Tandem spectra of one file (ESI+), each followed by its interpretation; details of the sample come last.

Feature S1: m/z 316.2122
- 99.0451/551 C5H7O2+
- 102.0938/1032
- 115.0416/1142 C8H5N+•
- 119.0888/508
- 123.1184/477
- 144.0694/437
- 154.0176/567
- 159.0649/2871 C7H11O4+
- 161.0758/429
- 163.1149/721
- 173.1291/378
- 176.0896/1063
- 216.1228/10000 C10H18NO4+
- 217.1233/1111
- 218.1288/417
- 260.0586/2268
- 261.0616/417
- 316.2105/1895 C16H30NO5+ (precursor)
Annotation?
C16H30NO5+; most likely C16H29NO5 as [M+H]+. No structure assigned. A better scan would help confirm this. Estimated probability 0.74. tR 91 s.
Candidates for C16H29NO5 [M+H]+, with the chance of each: COC(=O)CCC(=O)OCCN1C(C)(C)CC(O)CC1(C)C (0.15); C=C(CC(=O)OC)OOCCN1C(C)(C)CC(O)CC1(C)C (0.07); other (0.78)

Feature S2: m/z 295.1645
- 99.0670/451
- 102.0571/456
- 118.0520/359
- 119.0520/1836
- 132.0990/440
- 135.0952/451
- 136.0768/10000 C8H10NO+
- 137.0826/1031
- 139.0535/472
- 147.0488/472
- 166.0842/451
- 175.0504/397
- 195.1010/424 C11H15O3+
- 201.1235/403 C9H17N2O3+
- 219.0109/424
- 249.1512/403
- 251.0044/413
- 295.1662/376 C15H23N2O4+ (precursor)
What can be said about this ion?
Tentatively H-Tyr-Ile-OH, CCC(C)C(NC(=O)C(N)Cc1ccc(O)cc1)C(=O)O or a related isomer (C15H22N2O4, [M+H]+). Likely class: Carboxylic acids and derivatives. Estimated probability 0.57. tR 126 s.

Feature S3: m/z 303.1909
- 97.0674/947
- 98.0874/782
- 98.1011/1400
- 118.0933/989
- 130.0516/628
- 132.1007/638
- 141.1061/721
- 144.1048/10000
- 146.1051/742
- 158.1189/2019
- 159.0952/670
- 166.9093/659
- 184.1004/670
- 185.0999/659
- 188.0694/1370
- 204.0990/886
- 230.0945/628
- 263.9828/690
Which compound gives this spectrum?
Ion formula C14H27N2O5+; adduct and structure open. A better scan would help confirm this. Some main peaks are unassigned, so the spectrum may be mixed. tR 133 s.

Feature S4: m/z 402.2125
- 123.1191/1432
- 125.9967/440
- 133.9700/455
- 143.0842/435
- 144.1040/849
- 145.0506/2751
- 151.9800/537
- 153.1008/450
- 156.0669/711 C7H10NO3+
- 158.1190/445 C8H16NO2+
- 159.0887/527 C5H11N4O2+
- 162.0831/649
- 202.1079/10000 C9H16NO4+
- 203.1109/629
- 226.1742/394
- 228.1250/972
- 284.1823/430
- 384.1486/445
Best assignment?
C20H28N5O4+; most likely C20H27N5O4 as [M+H]+. No structure assigned. A better scan would help confirm this. Estimated probability 0.75. tR 137 s.

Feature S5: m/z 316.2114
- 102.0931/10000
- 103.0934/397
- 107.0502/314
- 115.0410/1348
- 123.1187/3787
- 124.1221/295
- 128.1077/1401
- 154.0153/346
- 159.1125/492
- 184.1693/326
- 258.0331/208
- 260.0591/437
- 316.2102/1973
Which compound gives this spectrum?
Ion formula C16H30NO5+; adduct and structure open. A better scan would help confirm this. Some main peaks are unassigned, so the spectrum may be mixed. tR 138 s.

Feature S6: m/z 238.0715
- 121.0289/450 C7H5O2+
- 130.0888/584
- 145.0791/623
- 147.0457/805 C9H7O2+
- 149.0280/978
- 151.0417/805
- 159.0914/497
- 164.0375/1294
- 167.1540/552
- 181.8725/482
- 192.0663/10000 C10H10NO3+
- 193.0033/545
- 193.0702/2013
- 195.1185/623
- 197.0984/584
- 208.0009/529
- 214.1174/545
- 223.0531/505
What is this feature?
C11H12NO5+; most likely C11H11NO5 as [M+H]+. No structure assigned. A better scan would help confirm this. Estimated probability 0.90. tR 139 s.

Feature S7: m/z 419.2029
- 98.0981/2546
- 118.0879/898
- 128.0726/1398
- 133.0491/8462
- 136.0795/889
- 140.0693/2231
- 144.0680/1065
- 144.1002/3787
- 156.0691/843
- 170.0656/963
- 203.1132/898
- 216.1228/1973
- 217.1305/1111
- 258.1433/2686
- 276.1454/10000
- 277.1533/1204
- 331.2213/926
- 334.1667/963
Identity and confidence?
Mass differences fit C8H13NO5 to 216.1228. Formula: undetermined. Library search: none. tR 144 s.

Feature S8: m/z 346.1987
- 112.0845/786
- 116.0687/1122
- 127.0866/936 C6H11N2O+
- 141.1053/1394
- 142.0875/4312 C7H12NO2+
- 144.0782/1207 C5H10N3O2+
- 168.0636/823
- 173.0978/964 C12H13O+
- 186.1272/1076 C13H16N+
- 187.1072/10000 C8H15N2O3+
- 188.1110/1422
- 198.0735/936 C4H12N3O6+
- 201.1239/2703 C9H17N2O3+
- 209.1626/917
- 229.1166/1076
- 231.1122/1076 C13H15N2O2+
- 284.1849/814
- 311.1575/1132
Which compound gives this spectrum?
Ion formula probably C15H28N3O6+. A better scan would help confirm this. Estimated probability 0.81. tR 148 s.
Candidates for C15H27N3O6 [M+H]+, with the chance of each: Asp-Val-Leu, CC(C)CC(NC(=O)C(NC(=O)C(N)CC(=O)O)C(C)C)C(=O)O (0.10); Asp-Val-Ile, CCC(C)C(NC(=O)C(NC(=O)C(N)CC(=O)O)C(C)C)C(=O)O (0.08); other (0.82)

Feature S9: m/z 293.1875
- 110.0742/1882
- 116.0722/1194
- 120.0851/1022
- 123.1170/1225 C9H15+
- 136.0753/3513 C8H10NO+
- 143.0857/1012 C11H11+
- 145.0520/2479 C9H7NO+•
- 156.0808/1022 C11H10N+
- 181.0591/1083
- 181.0977/891 C9H13N2O2+
- 200.0704/901
- 201.1218/1133
- 202.1094/10000 C12H14N2O+•
- 203.1092/1124
- 213.1002/941
- 245.1452/1417
- 246.1252/1285 C15H18O3+•
- 275.1662/911
What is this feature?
Ion formula probably C16H25N2O3+. A better scan would help confirm this. Estimated probability 0.79. tR 148 s.

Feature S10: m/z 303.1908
- 110.0750/1047
- 116.0718/1066 C5H10NO2+
- 120.0822/802 C8H10N+
- 129.1071/1066
- 130.0064/783
- 130.0652/1887 C9H8N+
- 132.0790/1481
- 136.0375/1104
- 136.0771/934 C8H10NO+
- 144.1034/10000 C7H14NO2+
- 145.0533/821
- 159.0881/3218
- 160.0914/925
- 170.0602/849
- 185.1027/792
- 186.1100/1331
- 203.1468/792
- 301.2000/2754
Annotation?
C14H27N2O5+; most likely C14H26N2O5 as [M+H]+. No structure assigned. A better scan would help confirm this. Estimated probability 0.74. tR 161 s.

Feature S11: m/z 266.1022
- 109.1042/864
- 110.0726/818
- 120.0119/1057
- 120.0829/1785
- 120.9981/934
- 127.1132/1289
- 145.0462/1121
- 159.0879/799
- 165.0170/1005
- 166.0500/967 C8H8NO3+
- 176.0724/889 C10H10NO2+
- 178.0516/5181 C9H8NO3+
- 179.0503/902
- 185.0983/741
- 192.0657/1392 C10H10NO3+
- 202.0838/703
- 204.0665/10000 C11H10NO3+
- 205.0680/1102
Identity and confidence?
C13H16NO5+; most likely C13H15NO5 as [M+H]+. No structure assigned. Estimated probability 0.81. tR 162 s.
Candidates for C13H15NO5 [M+H]+, with the chance of each: COC(Cn1ccc2oc(=O)cc(C)c2c1=O)OC (0.13); CN1c2ccc(C(=O)O)cc2OCC1CCC(=O)O (0.03); other (0.84)

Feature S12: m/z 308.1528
- 102.0952/1129
- 105.0710/1904 C8H9+
- 107.0887/3042
- 109.1036/2837
- 110.0702/1089
- 120.0856/1305 C5H14NS+
- 123.0356/942
- 123.1163/1384 C9H15+
- 127.0738/1011
- 130.0630/1207
- 133.1011/8892 C10H13+
- 139.1111/1276
- 151.1122/10000 C10H15O+
- 152.1205/1511
- 169.1221/4270 C10H17O2+
- 194.0809/1334 C10H12NO3+
- 227.1093/1158
- 302.1949/942
What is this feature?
C13H26NO5S+; most likely C13H25NO5S as [M+H]+. No structure assigned. Likely class: Carboxylic acids and derivatives. A better scan would help confirm this. Estimated probability 0.87. tR 163 s.

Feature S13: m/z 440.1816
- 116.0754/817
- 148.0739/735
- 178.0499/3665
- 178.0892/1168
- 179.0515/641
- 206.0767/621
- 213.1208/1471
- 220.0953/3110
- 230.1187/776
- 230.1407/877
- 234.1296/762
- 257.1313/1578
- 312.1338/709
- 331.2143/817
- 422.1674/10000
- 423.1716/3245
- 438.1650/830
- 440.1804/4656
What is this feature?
Ion formula C23H26N3O6+; adduct and structure open. A better scan would help confirm this. tR 163 s.

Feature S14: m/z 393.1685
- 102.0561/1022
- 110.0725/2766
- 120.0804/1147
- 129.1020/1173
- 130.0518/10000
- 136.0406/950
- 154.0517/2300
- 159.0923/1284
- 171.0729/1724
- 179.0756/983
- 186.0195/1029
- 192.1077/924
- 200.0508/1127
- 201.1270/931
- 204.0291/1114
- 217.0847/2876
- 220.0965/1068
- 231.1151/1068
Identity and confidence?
Ion formula probably C16H29N2O7S+. A better scan would help confirm this. tR 167 s.

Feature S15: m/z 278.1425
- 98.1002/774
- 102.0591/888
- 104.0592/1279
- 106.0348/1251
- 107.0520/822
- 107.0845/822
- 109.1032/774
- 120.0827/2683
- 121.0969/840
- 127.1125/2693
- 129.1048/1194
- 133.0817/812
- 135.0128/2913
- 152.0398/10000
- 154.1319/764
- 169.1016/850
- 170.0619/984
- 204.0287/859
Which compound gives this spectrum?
Ion formula C12H24NO4S+; adduct and structure open. A better scan would help confirm this. Some main peaks are unassigned, so the spectrum may be mixed. tR 169 s.

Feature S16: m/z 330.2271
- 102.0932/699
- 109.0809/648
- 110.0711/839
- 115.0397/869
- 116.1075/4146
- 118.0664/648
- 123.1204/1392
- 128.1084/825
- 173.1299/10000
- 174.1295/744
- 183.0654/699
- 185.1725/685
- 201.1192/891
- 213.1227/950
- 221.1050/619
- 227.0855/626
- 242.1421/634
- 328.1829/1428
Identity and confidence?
Ion formula C17H32NO5+; adduct and structure open. A better scan would help confirm this. Some main peaks are unassigned, so the spectrum may be mixed. tR 170 s.

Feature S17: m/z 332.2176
- 105.0702/737 C8H9+
- 110.0776/1427
- 110.1072/581
- 115.0383/751
- 116.1075/1298 C6H14NO+
- 117.1176/723
- 123.1147/656
- 133.0513/561
- 154.0466/595
- 159.0901/642
- 173.1295/10000 C8H17N2O2+
- 174.1307/1893
- 188.0699/703
- 200.0846/1075
- 225.0949/676
- 227.0377/555
- 237.1322/872
- 297.1250/588
Identity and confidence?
Ion formula probably C15H30N3O5+. Estimated probability 0.72. tR 171 s.
Candidates for C15H29N3O5 [M+H]+, with the chance of each: Ser-Ile-Ile, CCC(C)C(NC(=O)C(NC(=O)C(N)CO)C(C)CC)C(=O)O (0.15); Ser-Leu-Leu, CC(C)CC(NC(=O)C(CC(C)C)NC(=O)C(N)CO)C(=O)O (0.12); Thr-Val-Leu, CC(C)CC(NC(=O)C(NC(=O)C(N)C(C)O)C(C)C)C(=O)O (0.12); Ser-Leu-Ile, CCC(C)C(NC(=O)C(CC(C)C)NC(=O)C(N)CO)C(=O)O (0.06); Thr-Val-Ile, CCC(C)C(NC(=O)C(NC(=O)C(N)C(C)O)C(C)C)C(=O)O (0.04); other (0.51)

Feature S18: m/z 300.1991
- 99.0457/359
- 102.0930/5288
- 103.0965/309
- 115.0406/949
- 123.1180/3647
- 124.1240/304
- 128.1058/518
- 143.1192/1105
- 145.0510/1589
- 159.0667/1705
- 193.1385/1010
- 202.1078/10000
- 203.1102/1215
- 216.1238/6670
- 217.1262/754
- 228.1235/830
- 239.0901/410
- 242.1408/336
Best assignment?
Reads as magnesium adduct ion (MgC12H31NO4Na+). Estimated probability 0.56. tR 174 s.

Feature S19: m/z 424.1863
- 110.0719/471 C5H8N3+
- 112.0875/428 C5H10N3+
- 120.0818/495 C8H10N+
- 129.0619/325
- 133.0511/579 C5H9O4+
- 136.0735/322
- 139.0863/493 C7H11N2O+
- 178.0506/3757 C9H8NO3+
- 203.0528/357
- 204.0889/590 C11H12N2O2+•
- 213.1285/371 C15H17O+
- 220.0973/3406 C12H14NO3+
- 221.1040/617 C12H15NO3+•
- 244.1192/316 C11H18NO5+
- 262.1235/565 C18H16NO+
- 264.1397/327 C18H18NO+
- 276.1431/409
- 424.1868/10000 C23H26N3O5+ (precursor)
Identity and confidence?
C23H26N3O5+; most likely C23H25N3O5 as [M+H]+. No structure assigned. A better scan would help confirm this. Estimated probability 0.76. tR 175 s.

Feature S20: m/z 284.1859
- 110.1031/213
- 123.1169/1265 C9H15+
- 145.0516/1246
- 146.0540/229
- 162.0761/406 C6H12NO4+
- 202.1086/10000 C9H16NO4+
- 203.1117/1124
- 228.1232/469 C11H18NO4+
- 243.1499/552
- 265.1380/202
What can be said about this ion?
Ion formula probably C15H26NO4+. A better scan would help confirm this. Estimated probability 0.85. tR 176 s.

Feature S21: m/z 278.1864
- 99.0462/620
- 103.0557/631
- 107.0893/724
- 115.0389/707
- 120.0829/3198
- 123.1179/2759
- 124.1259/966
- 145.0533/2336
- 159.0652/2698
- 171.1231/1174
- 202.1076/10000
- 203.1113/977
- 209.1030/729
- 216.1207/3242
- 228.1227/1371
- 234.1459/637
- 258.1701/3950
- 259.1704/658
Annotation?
Low-mass fragments fit 123.1179 C9H15+. Formula: undetermined. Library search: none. tR 178 s.

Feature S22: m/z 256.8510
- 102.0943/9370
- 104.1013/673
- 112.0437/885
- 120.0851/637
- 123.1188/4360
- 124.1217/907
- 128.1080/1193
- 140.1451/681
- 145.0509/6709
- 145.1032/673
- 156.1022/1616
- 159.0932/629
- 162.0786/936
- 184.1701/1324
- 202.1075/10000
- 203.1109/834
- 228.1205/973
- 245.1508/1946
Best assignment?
Formula: undetermined. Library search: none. tR 178 s.

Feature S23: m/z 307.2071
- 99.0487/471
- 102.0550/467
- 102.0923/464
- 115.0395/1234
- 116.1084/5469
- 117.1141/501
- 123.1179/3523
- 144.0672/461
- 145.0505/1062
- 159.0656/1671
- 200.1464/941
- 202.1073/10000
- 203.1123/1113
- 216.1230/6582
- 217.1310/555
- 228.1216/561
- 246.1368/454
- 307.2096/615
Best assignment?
Low-mass fragments fit 123.1179 C9H15+, 116.1084 C6H14NO+. Formula: undetermined. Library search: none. tR 185 s.

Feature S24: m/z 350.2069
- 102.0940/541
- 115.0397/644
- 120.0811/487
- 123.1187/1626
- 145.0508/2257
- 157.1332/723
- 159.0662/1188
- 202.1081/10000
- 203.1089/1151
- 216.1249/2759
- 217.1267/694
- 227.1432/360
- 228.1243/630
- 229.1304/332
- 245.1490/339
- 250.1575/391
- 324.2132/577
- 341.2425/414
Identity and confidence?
Low-mass fragments fit 115.0397 C5H7O3+. Candidate ion formulas, none certain: C18H28N3O4+ (73% of fragment height). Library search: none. tR 186 s.

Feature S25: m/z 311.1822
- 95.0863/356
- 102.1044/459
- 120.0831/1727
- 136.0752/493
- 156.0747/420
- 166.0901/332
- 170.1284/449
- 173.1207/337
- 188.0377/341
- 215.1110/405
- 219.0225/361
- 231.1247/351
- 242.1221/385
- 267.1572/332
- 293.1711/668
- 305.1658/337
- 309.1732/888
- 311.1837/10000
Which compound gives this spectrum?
Low-mass fragments fit 95.0863 C7H11+. Formula: undetermined. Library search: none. tR 187 s.

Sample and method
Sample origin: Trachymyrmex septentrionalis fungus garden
MS platform: maXis
Material: fungus garden
Extract: dichloromethane:methanol 2:1
Method: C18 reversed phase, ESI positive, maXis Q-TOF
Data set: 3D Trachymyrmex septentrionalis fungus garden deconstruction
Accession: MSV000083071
